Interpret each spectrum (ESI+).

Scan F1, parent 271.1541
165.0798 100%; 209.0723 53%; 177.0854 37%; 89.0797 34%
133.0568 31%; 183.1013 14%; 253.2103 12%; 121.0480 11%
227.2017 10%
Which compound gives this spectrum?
Ion formula C14H23O5+; adduct and structure open. A better scan would help confirm this. Much of the strong signal is not assigned to this ion. RT = 6.3 min

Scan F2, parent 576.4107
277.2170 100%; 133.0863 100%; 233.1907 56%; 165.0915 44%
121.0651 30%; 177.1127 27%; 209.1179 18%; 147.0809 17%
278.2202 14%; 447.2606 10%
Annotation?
Tentatively Anapoe-X-114, CC(C)(C)CC(C)(C)c1ccc(OCCOCCOCCOCCOCCOCCOCCOCCO)cc1 (C30H54O9, [M+NH4]+). Class: Benzene and substituted derivatives. Estimated probability 0.61. RT = 5.8 min.
Assigned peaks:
447.2606 C22H39O9+
277.2170 C18H29O2+
233.1907 C16H25O+
209.1179 C12H17O3+
177.1127 C8H17O4+
165.0915 C10H13O2+
147.0809 C10H11O+
133.0863 C6H13O3+
121.0651 C8H9O+
Ranked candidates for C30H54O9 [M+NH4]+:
Anapoe-X-114, CC(C)(C)CC(C)(C)c1ccc(OCCOCCOCCOCCOCCOCCOCCOCCO)cc1 61%
something else 39%

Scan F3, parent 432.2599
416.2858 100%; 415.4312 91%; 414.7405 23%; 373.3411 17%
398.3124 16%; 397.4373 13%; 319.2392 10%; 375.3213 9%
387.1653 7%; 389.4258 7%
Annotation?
Ion formula probably C21H38NO8+. A better scan would help confirm this. Much of the strong signal is not assigned to this ion. RT = 5.1 min

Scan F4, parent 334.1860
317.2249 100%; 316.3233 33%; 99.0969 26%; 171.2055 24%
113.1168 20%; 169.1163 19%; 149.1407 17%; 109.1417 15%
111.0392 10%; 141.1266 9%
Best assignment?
Ion formula C15H28NO7+; adduct and structure open. A better scan would help confirm this. Much of the strong signal is not assigned to this ion. RT = 4.6 min

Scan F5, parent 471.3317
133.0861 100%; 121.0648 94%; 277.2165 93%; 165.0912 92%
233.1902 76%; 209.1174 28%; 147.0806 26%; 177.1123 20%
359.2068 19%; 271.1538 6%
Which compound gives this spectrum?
Tentatively CC(C)(C)CC(C)(C)c1ccc(OCCOCCOCCOCCOCCOCCO)cc1 (C26H46O7, [M+H]+). Class: Benzene and substituted derivatives. Estimated probability 0.67. RT = 6.1 min.
Assigned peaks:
359.2068 C18H31O7+
277.2165 C18H29O2+
271.1538 C14H23O5+
233.1902 C16H25O+
209.1174 C12H17O3+
165.0912 C10H13O2+
147.0806 C10H11O+
121.0648 C8H9O+
Ranked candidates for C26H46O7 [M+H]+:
CC(C)(C)CC(C)(C)c1ccc(OCCOCCOCCOCCOCCOCCO)cc1 67%
something else 33%

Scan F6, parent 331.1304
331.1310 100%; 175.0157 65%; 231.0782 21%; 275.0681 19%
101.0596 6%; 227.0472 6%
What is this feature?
Ion formula probably C15H24O6P+. Estimated probability 0.50. RT = 4.7 min.
Assigned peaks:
331.1310 C15H24O6P+ precursor
275.0681 C11H16O6P+ (C4H8 lost)
231.0782 C10H16O4P+
227.0472 C10H12O4P+
175.0157 C6H8O4P+
101.0596 C5H9O2+
Ranked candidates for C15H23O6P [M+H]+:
CCCCOP(=O)(OCC1(CO)COC1)Oc1ccccc1 (in silico) 15%
something else 85%

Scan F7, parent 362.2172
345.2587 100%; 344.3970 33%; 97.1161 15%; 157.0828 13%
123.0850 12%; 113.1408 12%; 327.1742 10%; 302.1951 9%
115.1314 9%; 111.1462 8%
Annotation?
Ion formula C17H32NO7+; adduct and structure open. A better scan would help confirm this. Much of the strong signal is not assigned to this ion. RT = 6.3 min

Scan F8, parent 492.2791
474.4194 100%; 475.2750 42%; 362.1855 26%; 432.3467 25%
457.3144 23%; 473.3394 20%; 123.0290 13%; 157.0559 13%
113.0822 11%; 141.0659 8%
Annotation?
Ion formula probably C23H42NO10+. A better scan would help confirm this. Much of the strong signal is not assigned to this ion. RT = 5.0 min

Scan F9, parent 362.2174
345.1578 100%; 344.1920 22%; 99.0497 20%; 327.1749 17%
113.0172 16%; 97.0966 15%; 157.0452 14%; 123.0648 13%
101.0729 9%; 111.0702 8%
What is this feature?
Ion formula C17H32NO7+; adduct and structure open. A better scan would help confirm this. Much of the strong signal is not assigned to this ion. RT = 4.6 min

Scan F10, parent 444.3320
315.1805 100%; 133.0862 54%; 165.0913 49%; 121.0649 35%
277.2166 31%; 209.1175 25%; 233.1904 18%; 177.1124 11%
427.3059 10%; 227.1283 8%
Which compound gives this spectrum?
[M+NH4]+ of C24H42O6, probably CC(C)(C)CC(C)(C)c1ccc(OCCOCCOCCOCCOCCO)cc1. Estimated probability 0.71. RT = 6.1 min.
Assigned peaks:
427.3059 C24H43O6+ (NH3 lost)
315.1805 C16H27O6+ (piece *c1ccc(OCCOCCOCCOCCOCCO)cc1)
233.1904 C16H25O+ (piece *CCOc1ccc(C(C)(C)CC(C)(C)C)cc1)
227.1283 C12H19O4+
209.1175 C12H17O3+
165.0913 C10H13O2+
121.0649 C8H9O+
Ranked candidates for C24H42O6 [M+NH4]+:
CC(C)(C)CC(C)(C)c1ccc(OCCOCCOCCOCCOCCO)cc1 71%
CCCCCC(C)(C)c1ccc(OCCOCCOCCOCCOCCO)cc1 4%
something else 25%

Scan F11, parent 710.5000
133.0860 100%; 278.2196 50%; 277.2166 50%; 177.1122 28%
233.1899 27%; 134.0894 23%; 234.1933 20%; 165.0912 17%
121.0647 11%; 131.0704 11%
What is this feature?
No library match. Formula: undetermined. Low-mass fragments fit 133.0860 C6H13O3+, 131.0704 C6H11O3+, 121.0647 C8H9O+. Often a marker: 133.0860 (polyethylene glycol unit); isomers are possible. RT = 5.7 min

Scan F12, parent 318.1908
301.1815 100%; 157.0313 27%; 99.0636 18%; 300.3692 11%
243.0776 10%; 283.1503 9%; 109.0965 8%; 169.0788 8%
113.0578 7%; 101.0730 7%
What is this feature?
Ion formula C15H28NO6+; adduct and structure open. A better scan would help confirm this. Much of the strong signal is not assigned to this ion. RT = 4.6 min

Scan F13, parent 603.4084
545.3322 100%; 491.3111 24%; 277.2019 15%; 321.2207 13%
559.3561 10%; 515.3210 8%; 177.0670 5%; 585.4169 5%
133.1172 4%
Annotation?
Ion C32H59O10+, likely [M+H]+ of C32H58O10; structure open. A better scan would help confirm this. Estimated probability 0.80. RT = 5.9 min.
Assigned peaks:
545.3322 C28H49O10+ (C4H10 lost)
515.3210 C27H47O9+ (C5H12O lost)
321.2207 C23H29O+
277.2019 C14H29O5+
Ranked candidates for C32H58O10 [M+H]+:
Igepal CA, CC(C)(C)CC(C)(C)c1ccc(OCCOCCOCCOCCOCCOCCOCCOCCOCCO)cc1 23%
CCCCCCCCc1ccc(OCCOCCOCCOCCOCCOCCOCCOCCOCCO)cc1 9%
something else 68%

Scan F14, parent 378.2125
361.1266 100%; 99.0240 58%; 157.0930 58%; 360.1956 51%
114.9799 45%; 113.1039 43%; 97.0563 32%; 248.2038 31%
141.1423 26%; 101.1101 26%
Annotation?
Ion formula probably C17H32NO8+. A better scan would help confirm this. Much of the strong signal is not assigned to this ion. RT = 4.6 min

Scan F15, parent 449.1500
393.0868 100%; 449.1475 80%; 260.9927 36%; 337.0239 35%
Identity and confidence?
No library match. Candidate ion formulas, none certain: C20H25N4O6S+, score 0.08. Losses from the precursor: C4H8 to 393.0868. RT = 5.0 min

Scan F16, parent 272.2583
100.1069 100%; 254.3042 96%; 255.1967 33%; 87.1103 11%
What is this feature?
Ion formula C16H34NO2+; adduct and structure open. A better scan would help confirm this. Much of the strong signal is not assigned to this ion. RT = 5.5 min

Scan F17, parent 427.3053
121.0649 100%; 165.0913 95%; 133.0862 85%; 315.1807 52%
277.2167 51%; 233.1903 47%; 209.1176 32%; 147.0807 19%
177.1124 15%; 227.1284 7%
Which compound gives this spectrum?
Tentatively CC(C)(C)CC(C)(C)c1ccc(OCCOCCOCCOCCOCCO)cc1 (C24H42O6, [M+H]+). Class: Benzene and substituted derivatives. Estimated probability 0.69. RT = 6.2 min.
Assigned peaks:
315.1807 C16H27O6+
277.2167 C18H29O2+
233.1903 C16H25O+
227.1284 C12H19O4+
209.1176 C12H17O3+
165.0913 C10H13O2+
147.0807 C10H11O+
121.0649 C8H9O+
Ranked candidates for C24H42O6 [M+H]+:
CC(C)(C)CC(C)(C)c1ccc(OCCOCCOCCOCCOCCO)cc1 69%
CCCCCC(C)(C)c1ccc(OCCOCCOCCOCCOCCO)cc1 4%
something else 27%

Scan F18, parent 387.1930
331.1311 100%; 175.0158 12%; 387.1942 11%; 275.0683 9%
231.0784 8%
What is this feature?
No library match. Candidate ion formulas, none certain: C19H32O6P+, score 0.56; C24H28NaO3+, score 0.09. Under C19H32O6P+: assigned ions: 331.1311 C15H24O6P+, 275.0683 C11H16O6P+, 231.0784 C10H16O4P+, 175.0158 C6H8O4P+. Losses from the precursor: C4H8 to 331.1311. RT = 4.5 min

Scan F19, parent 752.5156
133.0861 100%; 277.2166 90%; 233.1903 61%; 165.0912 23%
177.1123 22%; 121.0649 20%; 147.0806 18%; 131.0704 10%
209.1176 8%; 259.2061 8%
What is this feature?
[M+NH4]+ of C38H70O13; a weak lead is CC(C)(C)CC(C)(C)c1ccc(OCCOCCOCCOCCOCCOCCOCCOCCOCCOCCOCCOCCO)cc1 or something close to it. Estimated probability 0.51. RT = 5.5 min.
Assigned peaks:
277.2166 C18H29O2+
259.2061 C18H27O+
233.1903 C16H25O+
209.1176 C12H17O3+
177.1123 C8H17O4+
165.0912 C10H13O2+
147.0806 C10H11O+
133.0861 C6H13O3+
131.0704 C6H11O3+
121.0649 C8H9O+
Ranked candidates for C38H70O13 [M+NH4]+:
CC(C)(C)CC(C)(C)c1ccc(OCCOCCOCCOCCOCCOCCOCCOCCOCCOCCOCCOCCO)cc1 42%
CCCCCCCCc1ccc(OCCOCCOCCOCCOCCOCCOCCOCCOCCOCCOCCOCCO)cc1 17%
something else 41%

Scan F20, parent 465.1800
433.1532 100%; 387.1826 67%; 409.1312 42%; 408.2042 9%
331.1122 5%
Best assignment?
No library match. Candidate ion formulas, none certain: C29H25N2O4+, score 0.49; C21H29N4O6S+, score 0.13. Losses from the precursor: CH4O to 433.1532. RT = 4.5 min

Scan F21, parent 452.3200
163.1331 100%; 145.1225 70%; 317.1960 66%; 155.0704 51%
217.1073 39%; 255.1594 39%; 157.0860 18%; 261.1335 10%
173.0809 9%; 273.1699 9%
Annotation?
[M+NH4]+ of C22H42O8, probably Bis[2-(2-butoxyethoxy)ethyl] hexandioate, CCCCOCCOCCOC(=O)CCCCC(=O)OCCOCCOCCCC. Estimated probability 0.72. RT = 5.0 min.
Assigned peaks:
217.1073 C10H17O5+
173.0809 C8H13O4+
163.1331 C8H19O3+ (piece *OCCOCCOCCCC)
157.0860 C8H13O3+
155.0704 C8H11O3+
145.1225 C8H17O2+ (piece *CCOCCOCCCC)
Ranked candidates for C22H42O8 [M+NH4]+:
Bis[2-(2-butoxyethoxy)ethyl] hexandioate, CCCCOCCOCCOC(=O)CCCCC(=O)OCCOCCOCCCC 72%
bis[2-[2-(2-methylpropoxy)ethoxy]ethyl] hexanedioate, CC(C)COCCOCCOC(=O)CCCCC(=O)OCCOCCOCC(C)C 7%
bis[2-(2-butoxyethoxy)ethyl] 3-methylpentanedioate, CCCCOCCOCCOC(=O)CC(C)CC(=O)OCCOCCOCCCC 3%
something else 18%

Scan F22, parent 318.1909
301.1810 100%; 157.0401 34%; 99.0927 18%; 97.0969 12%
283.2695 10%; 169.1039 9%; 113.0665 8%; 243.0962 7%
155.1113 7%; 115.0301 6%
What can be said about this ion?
Ion formula C15H28NO6+; adduct and structure open. A better scan would help confirm this. Much of the strong signal is not assigned to this ion. RT = 5.5 min

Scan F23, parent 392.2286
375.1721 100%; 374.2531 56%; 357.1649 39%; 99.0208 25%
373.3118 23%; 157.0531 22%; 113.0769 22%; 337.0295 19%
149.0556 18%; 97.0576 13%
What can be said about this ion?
Ion formula probably C18H34NO8+. A better scan would help confirm this. Much of the strong signal is not assigned to this ion. RT = 4.9 min

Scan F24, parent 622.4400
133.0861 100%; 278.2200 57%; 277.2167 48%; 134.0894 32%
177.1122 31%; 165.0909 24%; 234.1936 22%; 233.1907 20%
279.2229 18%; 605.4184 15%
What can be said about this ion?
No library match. Formula: undetermined. Low-mass fragments fit 133.0861 C6H13O3+. Often a marker: 133.0861 (polyethylene glycol unit); isomers are possible. RT = 5.8 min

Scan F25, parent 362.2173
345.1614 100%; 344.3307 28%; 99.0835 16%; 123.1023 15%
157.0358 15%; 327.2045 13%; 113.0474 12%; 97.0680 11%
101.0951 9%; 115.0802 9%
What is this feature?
Ion formula C17H32NO7+; adduct and structure open. A better scan would help confirm this. Much of the strong signal is not assigned to this ion. RT = 5.3 min

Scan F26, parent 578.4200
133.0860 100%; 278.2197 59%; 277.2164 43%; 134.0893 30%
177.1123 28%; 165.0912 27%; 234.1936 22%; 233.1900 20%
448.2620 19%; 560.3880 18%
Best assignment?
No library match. Formula: undetermined. Low-mass fragments fit 133.0860 C6H13O3+. Often a marker: 133.0860 (polyethylene glycol unit); isomers are possible. RT = 5.9 min

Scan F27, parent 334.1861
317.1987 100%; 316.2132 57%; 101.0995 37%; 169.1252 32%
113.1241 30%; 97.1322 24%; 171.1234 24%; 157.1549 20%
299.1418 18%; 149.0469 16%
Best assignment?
Ion formula C15H28NO7+; adduct and structure open. A better scan would help confirm this. Much of the strong signal is not assigned to this ion. RT = 5.6 min

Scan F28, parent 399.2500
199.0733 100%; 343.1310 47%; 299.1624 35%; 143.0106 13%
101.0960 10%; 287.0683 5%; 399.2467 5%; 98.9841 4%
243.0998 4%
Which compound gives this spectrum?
[M+H]+ of C18H39O7P, probably Tri(butoxyethyl)phosphate, CCCCOCCOP(=O)(OCCOCCCC)OCCOCCCC. Class: Organic phosphoric acids and derivatives. Estimated probability 0.89. RT = 5.4 min.
Assigned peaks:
399.2467 C18H40O7P+ precursor
299.1624 C12H28O6P+ (piece *OP(=O)(OCCOCCCC)OCCOCCCC)
243.0998 C8H20O6P+
199.0733 C6H16O5P+
143.0106 C2H8O5P+
101.0960 C6H13O+ (piece *CCOCCCC)
98.9841 H4O4P+
Ranked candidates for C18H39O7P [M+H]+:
Tri(butoxyethyl)phosphate, CCCCOCCOP(=O)(OCCOCCCC)OCCOCCCC 89%
something else 11%

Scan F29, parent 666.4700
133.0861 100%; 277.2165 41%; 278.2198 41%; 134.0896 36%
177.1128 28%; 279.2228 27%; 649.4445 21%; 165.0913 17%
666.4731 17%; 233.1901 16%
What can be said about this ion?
Ion C34H66NO11+, likely [M+NH4]+ of C34H62O11; structure open. What was isolated is the M+2 isotope of that ion. Estimated probability 0.74. RT = 5.7 min

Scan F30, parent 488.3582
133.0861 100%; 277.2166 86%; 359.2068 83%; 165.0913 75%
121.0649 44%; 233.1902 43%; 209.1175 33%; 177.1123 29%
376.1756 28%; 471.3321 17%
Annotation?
[M+NH4]+ of C26H46O7, probably CC(C)(C)CC(C)(C)c1ccc(OCCOCCOCCOCCOCCOCCO)cc1. Class: Benzene and substituted derivatives. Estimated probability 0.73. RT = 6.1 min.
Assigned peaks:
471.3321 C26H47O7+ (NH3 lost)
359.2068 C18H31O7+ (piece *c1ccc(OCCOCCOCCOCCOCCOCCO)cc1)
233.1902 C16H25O+ (piece *CCOc1ccc(C(C)(C)CC(C)(C)C)cc1)
209.1175 C12H17O3+
165.0913 C10H13O2+
121.0649 C8H9O+
Ranked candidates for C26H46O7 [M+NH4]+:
CC(C)(C)CC(C)(C)c1ccc(OCCOCCOCCOCCOCCOCCO)cc1 73%
something else 27%

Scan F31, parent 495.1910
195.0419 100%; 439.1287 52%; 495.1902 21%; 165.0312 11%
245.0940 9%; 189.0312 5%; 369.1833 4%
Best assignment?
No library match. Candidate ion formulas, none certain: C21H37O9P2+, score 0.79. The first would be C21H36O9P2 as [M+H]+. Under C21H37O9P2+: fragments: 439.1287 C17H29O9P2+, 369.1833 C19H30O5P+, 245.0940 C11H18O4P+, 195.0419 C6H12O5P+, 189.0312 C7H10O4P+, 165.0312 C5H10O4P+. Losses from the precursor: C4H8 to 439.1287. RT = 4.8 min

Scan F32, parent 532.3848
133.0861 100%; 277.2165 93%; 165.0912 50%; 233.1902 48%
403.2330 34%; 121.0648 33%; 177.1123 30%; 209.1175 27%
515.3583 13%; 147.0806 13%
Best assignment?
[M+NH4]+ of C28H50O8, probably CC(C)(C)CC(C)(C)c1ccc(OCCOCCOCCOCCOCCOCCOCCO)cc1. Class: Benzene and substituted derivatives. Estimated probability 0.74. RT = 6.0 min.
Assigned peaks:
515.3583 C28H51O8+ (NH3 lost)
403.2330 C20H35O8+ (piece *c1ccc(OCCOCCOCCOCCOCCOCCOCCO)cc1)
277.2165 C18H29O2+ (piece *CCOCCOc1ccc(C(C)(C)CC(C)(C)C)cc1)
233.1902 C16H25O+ (piece *CCOc1ccc(C(C)(C)CC(C)(C)C)cc1)
209.1175 C12H17O3+
165.0912 C10H13O2+
147.0806 C10H11O+
121.0648 C8H9O+
Ranked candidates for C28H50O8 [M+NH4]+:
CC(C)(C)CC(C)(C)c1ccc(OCCOCCOCCOCCOCCOCCOCCO)cc1 74%
something else 26%

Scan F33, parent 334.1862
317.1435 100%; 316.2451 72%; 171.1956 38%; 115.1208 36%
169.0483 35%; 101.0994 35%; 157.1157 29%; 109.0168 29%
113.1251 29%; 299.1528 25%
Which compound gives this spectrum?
Ion formula C15H28NO7+; adduct and structure open. A better scan would help confirm this. Much of the strong signal is not assigned to this ion. RT = 5.2 min

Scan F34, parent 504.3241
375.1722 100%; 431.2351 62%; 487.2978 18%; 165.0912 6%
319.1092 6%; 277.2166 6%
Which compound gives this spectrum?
Ion formula probably C29H47NO4P+. Estimated probability 0.59. RT = 6.0 min.
Assigned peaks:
487.2978 C29H44O4P+ (NH3 lost)
431.2351 C25H36O4P+ (C4H11N lost)
375.1722 C21H28O4P+
319.1092 C17H20O4P+
Ranked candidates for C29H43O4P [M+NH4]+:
CC(C)(C)c1cc2c(c(C(C)(C)C)c1)OP(=O)(O)Oc1c(cc(C(C)(C)C)cc1C(C)(C)C)C2 47%
something else 53%

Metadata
Source: Homo sapiens
Acquired on: LTQ Velos ETD
Material: blood plasma
Clinical group: reference population, no known metabolic disease
Method: LC-MS/MS lipidomics positive mode
Dataset: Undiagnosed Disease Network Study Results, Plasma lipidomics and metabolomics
